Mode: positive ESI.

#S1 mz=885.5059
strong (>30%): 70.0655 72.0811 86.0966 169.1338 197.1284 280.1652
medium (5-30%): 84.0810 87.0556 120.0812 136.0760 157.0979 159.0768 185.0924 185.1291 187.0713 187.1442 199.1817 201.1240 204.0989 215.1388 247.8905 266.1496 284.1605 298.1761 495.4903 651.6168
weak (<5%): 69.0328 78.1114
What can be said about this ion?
By mass alone: 136.0760 C8H10NO+, 120.0812 C8H10N+, 87.0556 C3H7N2O+, 86.0966 C5H12N+, 84.0810 C5H10N+, 72.0811 C4H10N+, 70.0655 C4H8N+. Possible markers: 86.0966 (leucine or isoleucine immonium), 70.0655 (proline immonium). Formula: undetermined. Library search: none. Observed at 2.5 min.

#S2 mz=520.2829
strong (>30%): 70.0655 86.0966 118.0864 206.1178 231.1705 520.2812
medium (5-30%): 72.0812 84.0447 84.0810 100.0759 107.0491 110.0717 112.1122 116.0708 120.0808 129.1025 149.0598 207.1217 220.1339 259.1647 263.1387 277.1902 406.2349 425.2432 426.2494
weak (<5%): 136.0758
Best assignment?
By mass alone: 129.1025 C6H13N2O+, 120.0808 C8H10N+, 118.0864 C5H12NO2+, 116.0708 C5H10NO2+, 112.1122 C7H14N+, 86.0966 C5H12N+, 84.0810 C5H10N+, 84.0447 C4H6NO+, 72.0812 C4H10N+, 70.0655 C4H8N+. Possible markers: 120.0808 (phenylalanine immonium), 86.0966 (leucine or isoleucine immonium), 84.0810 (lysine or pipecolate immonium). Formula: undetermined. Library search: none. Observed at 2.5 min.

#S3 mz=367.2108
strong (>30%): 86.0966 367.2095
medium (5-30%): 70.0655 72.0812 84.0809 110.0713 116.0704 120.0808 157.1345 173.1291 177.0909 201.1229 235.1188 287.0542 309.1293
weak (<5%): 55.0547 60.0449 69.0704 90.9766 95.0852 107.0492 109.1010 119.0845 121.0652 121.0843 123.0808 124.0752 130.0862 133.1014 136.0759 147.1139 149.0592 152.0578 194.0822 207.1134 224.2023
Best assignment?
By mass alone: 157.1345 C8H17N2O+, 133.1014 C10H13+, 123.0808 C8H11O+, 121.0652 C8H9O+, 120.0808 C8H10N+, 116.0704 C5H10NO2+, 109.1010 C8H13+, 95.0852 C7H11+, 86.0966 C5H12N+, 84.0809 C5H10N+, 72.0812 C4H10N+, 70.0655 C4H8N+, 69.0704 C5H9+, 60.0449 C2H6NO+, 55.0547 C4H7+. Possible markers: 120.0808 (phenylalanine immonium), 86.0966 (leucine or isoleucine immonium), 84.0809 (lysine or pipecolate immonium). Formula: undetermined. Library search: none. Observed at 2.5 min.

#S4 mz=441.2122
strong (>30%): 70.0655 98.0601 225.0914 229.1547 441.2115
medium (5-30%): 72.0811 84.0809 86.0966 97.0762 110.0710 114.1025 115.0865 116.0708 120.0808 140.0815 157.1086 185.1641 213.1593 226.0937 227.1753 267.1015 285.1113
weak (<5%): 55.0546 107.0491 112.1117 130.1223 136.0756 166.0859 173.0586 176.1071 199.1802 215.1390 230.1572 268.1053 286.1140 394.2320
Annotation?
Likely formula C23H28N4O5 ([M+H]+, ion C23H29N4O5+). Observed at 2.6 min.
Annotated peaks: 55.0546 = C4H7+; 70.0655 = C4H8N+; 72.0811 = C4H10N+; 84.0809 = C5H10N+; 86.0966 = C5H12N+; 97.0762 = C5H9N2+; 98.0601 = C5H8NO+; 107.0491 = C7H7O+; 110.0710 = C5H8N3+; 112.1117 = C7H14N+; 114.1025 = C5H12N3+; 115.0865 = C5H11N2O+; 116.0708 = C5H10NO2+; 120.0808 = C8H10N+; 130.1223 = C7H16NO+; 136.0756 = C8H10NO+; 140.0815 = C6H10N3O+; 157.1086 = C6H13N4O+; 166.0859 = C9H12NO2+; 176.1071 = C11H14NO+; 185.1641 = C10H21N2O+; 199.1802 = C11H23N2O+; 213.1593 = C11H21N2O2+; 215.1390 = C10H19N2O3+; 225.0914 = C15H13O2+; 227.1753 = C12H23N2O2+; 229.1547 = C11H21N2O3+; 267.1015 = C17H15O3+; 441.2115 = precursor
Chance of each structure for C23H28N4O5 [M+H]+: N=C(N)NCCCCNC(=O)C1c2cc(CCC(=O)O)ccc2OC1c1ccc(O)cc1 (in silico), p=13%; N=C(N)NCCCCNC(=O)C1C(c2ccc(O)cc2)C(C(=O)O)C1c1ccc(O)cc1 (in silico), p=3%; something else, p=84%

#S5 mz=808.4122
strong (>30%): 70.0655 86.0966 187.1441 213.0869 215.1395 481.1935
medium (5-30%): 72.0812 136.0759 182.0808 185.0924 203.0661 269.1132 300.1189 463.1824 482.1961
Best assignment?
Likely formula C37H57N7O13 ([M+H]+, ion C37H58N7O13+). Observed at 2.6 min.
Annotated peaks: 70.0655 = C4H8N+; 72.0812 = C4H10N+; 86.0966 = C5H12N+; 136.0759 = C8H10NO+; 182.0808 = C9H12NO3+; 185.0924 = C8H13N2O3+; 187.1441 = C9H19N2O2+; 203.0661 = C7H11N2O5+; 213.0869 = C9H13N2O4+; 215.1395 = C10H19N2O3+

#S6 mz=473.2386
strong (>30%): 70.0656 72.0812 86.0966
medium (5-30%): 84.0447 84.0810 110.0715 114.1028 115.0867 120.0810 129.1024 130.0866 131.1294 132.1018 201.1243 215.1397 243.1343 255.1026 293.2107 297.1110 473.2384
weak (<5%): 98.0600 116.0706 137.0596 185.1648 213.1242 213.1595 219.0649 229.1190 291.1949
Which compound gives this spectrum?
Likely formula C24H32N4O6 ([M+H]+, ion C24H33N4O6+). A better scan would help confirm this. Observed at 2.6 min.
Annotated peaks: 70.0656 = C4H8N+; 72.0812 = C4H10N+; 84.0447 = C4H6NO+; 84.0810 = C5H10N+; 86.0966 = C5H12N+; 98.0600 = C5H8NO+; 110.0715 = C5H8N3+; 114.1028 = C5H12N3+; 115.0867 = C5H11N2O+; 116.0706 = C5H10NO2+; 120.0810 = C8H10N+; 129.1024 = C6H13N2O+; 130.0866 = C6H12NO2+; 131.1294 = C5H15N4+; 132.1018 = C6H14NO2+; 137.0596 = C8H9O2+; 185.1648 = C10H21N2O+; 201.1243 = C9H17N2O3+; 213.1242 = C10H17N2O3+; 213.1595 = C11H21N2O2+; 215.1397 = C10H19N2O3+; 219.0649 = C12H11O4+; 229.1190 = C10H17N2O4+; 243.1343 = C11H19N2O4+; 255.1026 = C16H15O3+; 291.1949 = C18H27O3+; 293.2107 = C18H29O3+; 473.2384 = precursor

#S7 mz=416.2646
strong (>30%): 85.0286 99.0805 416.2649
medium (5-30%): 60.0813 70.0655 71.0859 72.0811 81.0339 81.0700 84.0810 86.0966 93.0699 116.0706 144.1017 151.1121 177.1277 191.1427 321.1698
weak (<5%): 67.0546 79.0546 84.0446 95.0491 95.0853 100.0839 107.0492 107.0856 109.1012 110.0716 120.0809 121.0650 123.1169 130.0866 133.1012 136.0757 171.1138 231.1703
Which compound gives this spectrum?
A weak lead: CAR 14:2;O3, C21H37NO7, [M+H]+. Observed at 2.6 min.
Annotated peaks: 60.0813 = C3H10N+; 67.0546 = C5H7+; 70.0655 = C4H8N+; 71.0859 = C5H11+; 72.0811 = C4H10N+; 79.0546 = C6H7+; 81.0339 = C5H5O+; 81.0700 = C6H9+; 84.0446 = C4H6NO+; 84.0810 = C5H10N+; 85.0286 = C4H5O2+; 86.0966 = C5H12N+; 93.0699 = C7H9+; 95.0491 = C6H7O+; 95.0853 = C7H11+; 99.0805 = C6H11O+; 107.0492 = C7H7O+; 107.0856 = C8H11+; 109.1012 = C8H13+; 116.0706 = C5H10NO2+; 120.0809 = C8H10N+; 121.0650 = C8H9O+; 123.1169 = C9H15+; 130.0866 = C6H12NO2+; 133.1012 = C10H13+; 136.0757 = C8H10NO+; 144.1017 = C7H14NO2+; 151.1121 = C10H15O+; 177.1277 = C12H17O+; 191.1427 = C13H19O+; 321.1698 = C18H25O5+ (C3H13NO2 lost); 416.2649 = precursor

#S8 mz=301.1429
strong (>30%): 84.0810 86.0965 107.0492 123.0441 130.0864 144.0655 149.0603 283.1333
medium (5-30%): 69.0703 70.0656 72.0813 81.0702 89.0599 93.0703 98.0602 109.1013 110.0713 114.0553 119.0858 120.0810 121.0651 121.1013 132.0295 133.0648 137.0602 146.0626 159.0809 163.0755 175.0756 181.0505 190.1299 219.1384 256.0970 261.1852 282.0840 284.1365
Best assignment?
Precursor loses H2O to 283.1333. By mass alone: 121.1013 C9H13+, 121.0651 C8H9O+, 120.0810 C8H10N+, 119.0858 C9H11+, 114.0553 C5H8NO2+, 109.1013 C8H13+, 93.0703 C7H9+, 89.0599 C4H9O2+, 86.0965 C5H12N+, 84.0810 C5H10N+, 81.0702 C6H9+, 72.0813 C4H10N+, 70.0656 C4H8N+, 69.0703 C5H9+. Possible markers: 86.0965 (leucine or isoleucine immonium), 84.0810 (lysine or pipecolate immonium), 70.0656 (proline immonium). Formula: undetermined. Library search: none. Observed at 2.6 min.

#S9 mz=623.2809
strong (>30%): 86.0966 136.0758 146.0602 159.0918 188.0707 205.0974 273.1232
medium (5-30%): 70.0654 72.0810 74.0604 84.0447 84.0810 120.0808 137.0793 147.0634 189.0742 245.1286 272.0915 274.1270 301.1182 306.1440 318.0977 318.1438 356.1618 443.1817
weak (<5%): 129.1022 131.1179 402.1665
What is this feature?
Ion formula probably C31H39N6O8+. Observed at 2.6 min.
Annotated peaks: 70.0654 = C4H8N+; 72.0810 = C4H10N+; 74.0604 = C3H8NO+; 84.0447 = C4H6NO+; 84.0810 = C5H10N+; 86.0966 = C5H12N+; 120.0808 = C8H10N+; 129.1022 = C6H13N2O+; 131.1179 = C6H15N2O+; 136.0758 = C8H10NO+; 146.0602 = C9H8NO+; 159.0918 = C10H11N2+; 188.0707 = C11H10NO2+; 205.0974 = C11H13N2O2+; 245.1286 = C14H17N2O2+; 272.0915 = C15H14NO4+; 273.1232 = C15H17N2O3+; 306.1440 = C15H20N3O4+; 356.1618 = C19H22N3O4+; 402.1665 = C20H24N3O6+

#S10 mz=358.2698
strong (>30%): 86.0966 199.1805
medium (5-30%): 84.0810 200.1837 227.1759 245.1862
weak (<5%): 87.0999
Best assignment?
Likely formula C18H35N3O4 ([M+H]+, ion C18H36N3O4+). Observed at 2.6 min.
Annotated peaks: 84.0810 = C5H10N+; 86.0966 = C5H12N+; 199.1805 = C11H23N2O+; 227.1759 = C12H23N2O2+; 245.1862 = C12H25N2O3+
Chance of each structure for C18H35N3O4 [M+H]+: Leu-leu-leu, CC(C)CC(N)C(=O)NC(CC(C)C)C(=O)NC(CC(C)C)C(=O)O, p=15%; Ile-Ile-Ile, CCC(C)C(N)C(=O)NC(C(=O)NC(C(=O)O)C(C)CC)C(C)CC, p=4%; something else, p=81%

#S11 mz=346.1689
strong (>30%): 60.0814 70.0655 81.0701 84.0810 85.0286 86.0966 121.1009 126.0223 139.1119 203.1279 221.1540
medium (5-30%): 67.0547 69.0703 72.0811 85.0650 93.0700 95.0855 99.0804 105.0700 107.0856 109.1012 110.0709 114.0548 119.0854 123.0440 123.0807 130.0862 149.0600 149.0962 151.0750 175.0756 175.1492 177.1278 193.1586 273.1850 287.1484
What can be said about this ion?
Ion formula C16H28NO5S+; adduct and structure open. A better scan would help confirm this. Observed at 2.6 min.
Annotated peaks: 60.0814 = C3H10N+; 67.0547 = C5H7+; 69.0703 = C5H9+; 70.0655 = C4H8N+; 72.0811 = C4H10N+; 81.0701 = C6H9+; 84.0810 = C5H10N+; 85.0286 = C4H5O2+; 85.0650 = C5H9O+; 86.0966 = C5H12N+; 93.0700 = C7H9+; 95.0855 = C7H11+; 99.0804 = C6H11O+; 105.0700 = C8H9+; 107.0856 = C8H11+; 109.1012 = C8H13+; 114.0548 = C5H8NO2+; 119.0854 = C9H11+; 121.1009 = C9H13+; 123.0440 = C7H7O2+; 123.0807 = C8H11O+; 126.0223 = C2H8NO3S+; 130.0862 = C6H12NO2+; 139.1119 = C9H15O+; 149.0600 = C9H9O2+; 149.0962 = C10H13O+; 151.0750 = C9H11O2+; 175.0756 = C11H11O2+; 175.1492 = C13H19+; 177.1278 = C12H17O+; 193.1586 = C13H21O+; 203.1279 = C10H19O4+; 221.1540 = C14H21O2+

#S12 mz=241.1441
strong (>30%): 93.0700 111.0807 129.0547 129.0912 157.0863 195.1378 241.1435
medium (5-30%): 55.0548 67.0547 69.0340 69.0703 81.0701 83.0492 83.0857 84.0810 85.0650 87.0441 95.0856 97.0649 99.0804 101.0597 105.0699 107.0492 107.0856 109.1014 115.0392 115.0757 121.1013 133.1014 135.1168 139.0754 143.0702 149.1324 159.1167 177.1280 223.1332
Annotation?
Precursor loses CH2O2 to 195.1378, CH2O2 + H2O to 177.1280, C5H8O4 to 109.1014, C6H10O4 to 95.0856. By mass alone: 157.0863 C8H13O3+, 149.1324 C11H17+, 135.1168 C10H15+, 133.1014 C10H13+, 121.1013 C9H13+, 115.0757 C6H11O2+, 115.0392 C5H7O3+, 111.0807 C7H11O+, 109.1014 C8H13+, 107.0856 C8H11+, 105.0699 C8H9+, 95.0856 C7H11+, 93.0700 C7H9+, 87.0441 C4H7O2+, 85.0650 C5H9O+, 84.0810 C5H10N+, 83.0857 C6H11+, 81.0701 C6H9+, 69.0703 C5H9+, 69.0340 C4H5O+, 67.0547 C5H7+, 55.0548 C4H7+. Possible markers: 84.0810 (lysine or pipecolate immonium). Formula: undetermined. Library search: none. Observed at 2.6 min.

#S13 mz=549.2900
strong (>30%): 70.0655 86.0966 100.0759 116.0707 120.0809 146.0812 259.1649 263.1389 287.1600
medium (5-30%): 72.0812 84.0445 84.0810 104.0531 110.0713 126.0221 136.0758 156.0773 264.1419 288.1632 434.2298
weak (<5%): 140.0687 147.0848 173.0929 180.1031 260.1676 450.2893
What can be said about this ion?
Likely formula C27H40N4O8 ([M+H]+, ion C27H41N4O8+). Observed at 2.6 min.
Annotated peaks: 70.0655 = C4H8N+; 72.0812 = C4H10N+; 84.0445 = C4H6NO+; 84.0810 = C5H10N+; 86.0966 = C5H12N+; 100.0759 = C5H10NO+; 110.0713 = C5H8N3+; 116.0707 = C5H10NO2+; 120.0809 = C8H10N+; 136.0758 = C8H10NO+; 146.0812 = C6H12NO3+; 156.0773 = C6H10N3O2+; 173.0929 = C7H13N2O3+; 180.1031 = C10H14NO2+; 259.1649 = C12H23N2O4+; 263.1389 = C14H19N2O3+; 287.1600 = C13H23N2O5+; 434.2298 = C22H32N3O6+

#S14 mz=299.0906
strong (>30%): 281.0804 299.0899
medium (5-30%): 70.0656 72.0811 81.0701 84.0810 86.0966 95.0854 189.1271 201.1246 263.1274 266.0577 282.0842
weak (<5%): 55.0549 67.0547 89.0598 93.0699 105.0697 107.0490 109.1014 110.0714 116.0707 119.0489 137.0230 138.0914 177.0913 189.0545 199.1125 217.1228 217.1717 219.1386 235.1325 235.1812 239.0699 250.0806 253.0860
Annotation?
Precursor loses H2O to 281.0804. By mass alone: 105.0697 C8H9+, 95.0854 C7H11+, 93.0699 C7H9+, 89.0598 C4H9O2+, 86.0966 C5H12N+, 84.0810 C5H10N+, 81.0701 C6H9+, 72.0811 C4H10N+, 70.0656 C4H8N+. Possible markers: 86.0966 (leucine or isoleucine immonium), 84.0810 (lysine or pipecolate immonium). Tentative formulas, best first: C12H16ClN4O3+, score 0.22. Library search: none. Observed at 2.7 min.

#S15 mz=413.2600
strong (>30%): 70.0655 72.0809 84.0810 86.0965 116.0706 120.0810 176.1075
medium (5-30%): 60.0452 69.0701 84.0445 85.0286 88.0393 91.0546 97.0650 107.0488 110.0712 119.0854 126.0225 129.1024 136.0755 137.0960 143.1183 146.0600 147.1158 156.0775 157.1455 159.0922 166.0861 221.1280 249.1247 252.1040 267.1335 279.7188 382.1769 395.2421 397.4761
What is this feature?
By mass alone: 143.1183 C7H15N2O+, 120.0810 C8H10N+, 119.0854 C9H11+, 116.0706 C5H10NO2+, 110.0712 C5H8N3+, 97.0650 C6H9O+, 91.0546 C7H7+, 88.0393 C3H6NO2+, 86.0965 C5H12N+, 85.0286 C4H5O2+, 84.0810 C5H10N+, 84.0445 C4H6NO+, 72.0809 C4H10N+, 70.0655 C4H8N+, 69.0701 C5H9+, 60.0452 C2H6NO+. Possible markers: 120.0810 (phenylalanine immonium), 110.0712 (histidine immonium), 86.0965 (leucine or isoleucine immonium). Formula: undetermined. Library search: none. Observed at 2.7 min.

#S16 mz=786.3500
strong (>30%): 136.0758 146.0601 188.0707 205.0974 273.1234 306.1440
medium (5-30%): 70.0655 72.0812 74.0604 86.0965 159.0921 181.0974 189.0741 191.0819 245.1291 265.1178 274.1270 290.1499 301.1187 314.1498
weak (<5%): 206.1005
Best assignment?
By mass alone: 159.0921 C10H11N2+, 86.0965 C5H12N+, 74.0604 C3H8NO+, 72.0812 C4H10N+, 70.0655 C4H8N+. Possible markers: 159.0921 (tryptophan immonium). Formula: undetermined. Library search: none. Observed at 2.7 min.

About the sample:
Organism or sample type: Mus musculus
Acquired on: Q Exactive
Preparation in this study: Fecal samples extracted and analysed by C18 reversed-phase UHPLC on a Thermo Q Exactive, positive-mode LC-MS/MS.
Strain: C57BL/6N
Medium: regular chow diet
Latitude and longitude as deposited: 42.06 N, 87.67 W
Treatment: sleep disruption
Method: C18 RP UHPLC, Q Exactive, positive mode
Time: day 2 of sleep disruption
Material: feces
Title: ONR MouseStudy
Accession: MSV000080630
